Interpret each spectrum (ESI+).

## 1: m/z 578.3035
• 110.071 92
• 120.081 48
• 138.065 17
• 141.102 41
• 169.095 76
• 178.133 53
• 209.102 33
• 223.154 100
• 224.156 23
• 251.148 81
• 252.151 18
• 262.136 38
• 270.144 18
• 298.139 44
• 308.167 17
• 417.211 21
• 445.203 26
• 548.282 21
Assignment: Low-mass fragments fit 120.081 C8H10N+. Observed at 3.8 min.

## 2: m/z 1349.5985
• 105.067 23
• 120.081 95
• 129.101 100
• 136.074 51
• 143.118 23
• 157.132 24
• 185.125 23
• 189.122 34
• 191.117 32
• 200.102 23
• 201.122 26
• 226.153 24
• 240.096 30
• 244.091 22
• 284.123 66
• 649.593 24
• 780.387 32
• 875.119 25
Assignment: Low-mass fragments fit 120.081 C8H10N+. Observed at 6.9 min.

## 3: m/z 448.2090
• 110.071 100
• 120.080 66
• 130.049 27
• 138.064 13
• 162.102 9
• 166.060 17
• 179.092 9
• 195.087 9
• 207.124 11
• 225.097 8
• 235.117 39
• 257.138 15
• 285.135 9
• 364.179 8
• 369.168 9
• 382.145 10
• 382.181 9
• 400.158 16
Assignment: Low-mass fragments fit 120.080 C8H10N+. Observed at 4.0 min.

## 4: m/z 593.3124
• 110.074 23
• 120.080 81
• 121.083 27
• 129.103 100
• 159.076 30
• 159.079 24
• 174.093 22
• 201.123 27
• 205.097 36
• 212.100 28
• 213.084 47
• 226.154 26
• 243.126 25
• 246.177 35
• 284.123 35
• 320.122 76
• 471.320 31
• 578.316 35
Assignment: Low-mass fragments fit 129.103 C6H13N2O+, 120.080 C8H10N+. Observed at 4.0 min.

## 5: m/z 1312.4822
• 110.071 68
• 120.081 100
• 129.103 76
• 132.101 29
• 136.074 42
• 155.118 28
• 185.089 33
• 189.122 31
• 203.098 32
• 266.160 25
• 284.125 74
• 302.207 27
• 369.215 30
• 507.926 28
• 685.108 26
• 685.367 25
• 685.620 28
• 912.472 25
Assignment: Low-mass fragments fit 129.103 C6H13N2O+, 120.081 C8H10N+. Observed at 6.9 min.

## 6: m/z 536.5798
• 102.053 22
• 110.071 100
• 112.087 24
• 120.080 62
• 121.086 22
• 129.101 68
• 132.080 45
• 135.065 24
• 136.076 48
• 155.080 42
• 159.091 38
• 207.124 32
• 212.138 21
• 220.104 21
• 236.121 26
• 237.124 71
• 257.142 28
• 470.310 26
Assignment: Low-mass fragments fit 159.091 C10H11N2+, 132.080 C9H10N+, 120.080 C8H10N+. Observed at 4.3 min.

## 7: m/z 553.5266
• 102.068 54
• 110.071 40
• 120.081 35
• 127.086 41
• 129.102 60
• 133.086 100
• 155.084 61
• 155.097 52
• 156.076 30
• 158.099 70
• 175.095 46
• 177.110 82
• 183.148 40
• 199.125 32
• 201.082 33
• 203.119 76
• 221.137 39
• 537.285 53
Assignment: Low-mass fragments fit 120.081 C8H10N+. Observed at 4.9 min.

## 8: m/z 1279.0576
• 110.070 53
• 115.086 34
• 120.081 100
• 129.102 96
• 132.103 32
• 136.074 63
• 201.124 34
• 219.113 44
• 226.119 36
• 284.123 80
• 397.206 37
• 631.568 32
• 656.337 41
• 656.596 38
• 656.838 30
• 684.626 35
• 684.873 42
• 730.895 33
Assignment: Low-mass fragments fit 132.103 C6H14NO2+, 120.081 C8H10N+, 115.086 C5H11N2O+. Observed at 6.8 min.

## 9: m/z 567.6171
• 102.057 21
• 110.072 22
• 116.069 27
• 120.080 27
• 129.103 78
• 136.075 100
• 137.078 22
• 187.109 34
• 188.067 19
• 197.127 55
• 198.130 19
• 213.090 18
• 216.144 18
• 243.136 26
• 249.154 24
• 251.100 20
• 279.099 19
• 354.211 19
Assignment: Low-mass fragments fit 116.069 C5H10NO2+. Observed at 4.0 min.

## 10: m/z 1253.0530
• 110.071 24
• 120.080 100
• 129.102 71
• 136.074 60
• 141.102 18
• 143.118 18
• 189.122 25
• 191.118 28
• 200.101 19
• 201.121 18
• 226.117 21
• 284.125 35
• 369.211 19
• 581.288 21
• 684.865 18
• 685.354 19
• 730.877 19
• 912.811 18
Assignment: Low-mass fragments fit 120.080 C8H10N+. Observed at 6.7 min.

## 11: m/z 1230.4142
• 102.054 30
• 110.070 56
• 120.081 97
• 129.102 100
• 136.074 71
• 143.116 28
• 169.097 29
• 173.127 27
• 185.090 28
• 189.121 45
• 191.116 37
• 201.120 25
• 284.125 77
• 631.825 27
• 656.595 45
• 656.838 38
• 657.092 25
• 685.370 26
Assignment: Low-mass fragments fit 120.081 C8H10N+, 102.054 C4H8NO2+. Observed at 6.7 min.

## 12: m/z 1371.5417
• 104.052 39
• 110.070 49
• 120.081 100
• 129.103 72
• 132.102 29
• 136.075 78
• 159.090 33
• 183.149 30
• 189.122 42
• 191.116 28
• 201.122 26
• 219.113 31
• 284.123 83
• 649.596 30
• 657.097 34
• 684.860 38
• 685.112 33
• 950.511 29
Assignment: Low-mass fragments fit 129.103 C6H13N2O+, 120.081 C8H10N+. Observed at 6.7 min.

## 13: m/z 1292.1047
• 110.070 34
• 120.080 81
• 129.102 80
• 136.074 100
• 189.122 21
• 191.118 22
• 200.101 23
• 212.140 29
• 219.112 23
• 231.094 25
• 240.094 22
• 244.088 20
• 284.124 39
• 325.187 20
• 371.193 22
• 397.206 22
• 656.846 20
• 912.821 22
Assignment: Low-mass fragments fit 120.080 C8H10N+. Observed at 6.8 min.

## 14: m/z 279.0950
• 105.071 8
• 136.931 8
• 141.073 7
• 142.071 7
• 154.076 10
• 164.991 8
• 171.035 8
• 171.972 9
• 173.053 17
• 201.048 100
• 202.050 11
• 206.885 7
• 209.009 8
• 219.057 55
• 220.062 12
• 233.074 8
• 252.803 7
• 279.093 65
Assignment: Tentative composition C18H16OP+. A better scan would help confirm this. Observed at 6.6 min.

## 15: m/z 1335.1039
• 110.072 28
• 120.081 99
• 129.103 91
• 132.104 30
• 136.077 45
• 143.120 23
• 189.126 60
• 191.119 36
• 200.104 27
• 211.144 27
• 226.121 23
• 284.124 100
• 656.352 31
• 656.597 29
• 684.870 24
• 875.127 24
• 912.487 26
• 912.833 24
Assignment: Low-mass fragments fit 129.103 C6H13N2O+, 120.081 C8H10N+. Observed at 6.6 min.

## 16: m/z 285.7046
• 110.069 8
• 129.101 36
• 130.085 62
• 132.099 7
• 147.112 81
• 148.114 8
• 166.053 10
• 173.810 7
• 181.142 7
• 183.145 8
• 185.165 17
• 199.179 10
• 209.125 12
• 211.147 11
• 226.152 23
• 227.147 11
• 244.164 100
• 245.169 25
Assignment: No annotation. Observed at 3.0 min.

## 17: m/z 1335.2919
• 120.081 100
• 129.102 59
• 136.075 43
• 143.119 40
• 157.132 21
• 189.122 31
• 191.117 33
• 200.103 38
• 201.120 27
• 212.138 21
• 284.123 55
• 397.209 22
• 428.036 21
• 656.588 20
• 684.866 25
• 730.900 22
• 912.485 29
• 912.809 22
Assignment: Low-mass fragments fit 143.119 C7H15N2O+, 120.081 C8H10N+. Observed at 6.8 min.

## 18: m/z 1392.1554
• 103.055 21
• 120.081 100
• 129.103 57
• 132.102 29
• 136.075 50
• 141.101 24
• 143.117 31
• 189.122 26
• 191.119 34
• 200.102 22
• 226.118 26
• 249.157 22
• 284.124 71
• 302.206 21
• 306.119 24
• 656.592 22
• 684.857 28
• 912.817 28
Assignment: Low-mass fragments fit 129.103 C6H13N2O+, 120.081 C8H10N+. Observed at 6.7 min.

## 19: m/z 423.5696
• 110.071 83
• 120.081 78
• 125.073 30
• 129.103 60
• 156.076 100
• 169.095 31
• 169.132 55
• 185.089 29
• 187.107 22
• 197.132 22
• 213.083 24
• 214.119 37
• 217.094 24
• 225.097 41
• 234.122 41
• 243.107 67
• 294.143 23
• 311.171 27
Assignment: Low-mass fragments fit 129.103 C6H13N2O+, 120.081 C8H10N+. Observed at 4.3 min.

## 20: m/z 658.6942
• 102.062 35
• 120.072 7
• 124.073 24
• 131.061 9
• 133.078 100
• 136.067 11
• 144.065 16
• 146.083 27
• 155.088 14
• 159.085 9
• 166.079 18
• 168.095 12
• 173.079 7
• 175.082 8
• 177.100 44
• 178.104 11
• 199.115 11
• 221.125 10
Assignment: Low-mass fragments fit 144.065 C6H10NO3+. Observed at 5.7 min.

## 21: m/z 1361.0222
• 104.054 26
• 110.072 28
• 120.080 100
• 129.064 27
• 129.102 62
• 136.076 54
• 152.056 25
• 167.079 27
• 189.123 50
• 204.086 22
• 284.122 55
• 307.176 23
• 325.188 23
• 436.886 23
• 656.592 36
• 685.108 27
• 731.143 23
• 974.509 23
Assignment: Low-mass fragments fit 136.076 C8H10NO+, 120.080 C8H10N+. Observed at 6.9 min.

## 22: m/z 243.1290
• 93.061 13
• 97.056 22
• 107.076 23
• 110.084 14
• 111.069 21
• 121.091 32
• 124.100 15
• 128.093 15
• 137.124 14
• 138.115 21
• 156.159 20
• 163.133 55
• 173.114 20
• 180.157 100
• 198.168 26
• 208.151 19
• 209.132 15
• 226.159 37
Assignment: No annotation. Observed at 6.0 min.

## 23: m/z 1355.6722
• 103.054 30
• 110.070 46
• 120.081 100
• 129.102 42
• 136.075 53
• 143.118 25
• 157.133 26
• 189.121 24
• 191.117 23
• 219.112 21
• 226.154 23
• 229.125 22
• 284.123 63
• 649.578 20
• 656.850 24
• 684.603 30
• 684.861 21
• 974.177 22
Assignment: Low-mass fragments fit 120.081 C8H10N+. Observed at 6.9 min.

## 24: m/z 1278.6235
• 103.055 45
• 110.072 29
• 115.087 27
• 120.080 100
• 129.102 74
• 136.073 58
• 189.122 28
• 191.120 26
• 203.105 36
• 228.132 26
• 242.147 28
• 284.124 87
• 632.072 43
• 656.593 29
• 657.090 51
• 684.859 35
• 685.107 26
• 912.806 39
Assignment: Low-mass fragments fit 120.080 C8H10N+, 115.087 C5H11N2O+, 103.055 C8H7+. Observed at 6.9 min.

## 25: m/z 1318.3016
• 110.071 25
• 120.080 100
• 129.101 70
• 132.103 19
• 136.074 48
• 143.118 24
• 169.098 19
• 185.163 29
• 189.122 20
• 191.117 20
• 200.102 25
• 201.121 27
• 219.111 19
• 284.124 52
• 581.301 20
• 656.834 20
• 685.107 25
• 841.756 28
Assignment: Low-mass fragments fit 132.103 C6H14NO2+, 120.080 C8H10N+. Observed at 6.8 min.

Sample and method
Sample origin: Homo sapiens
Mass spectrometer: maXis
Study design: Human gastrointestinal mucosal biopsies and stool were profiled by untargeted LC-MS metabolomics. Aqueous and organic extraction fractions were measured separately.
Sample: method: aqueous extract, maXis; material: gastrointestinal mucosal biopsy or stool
Title: Human dataset
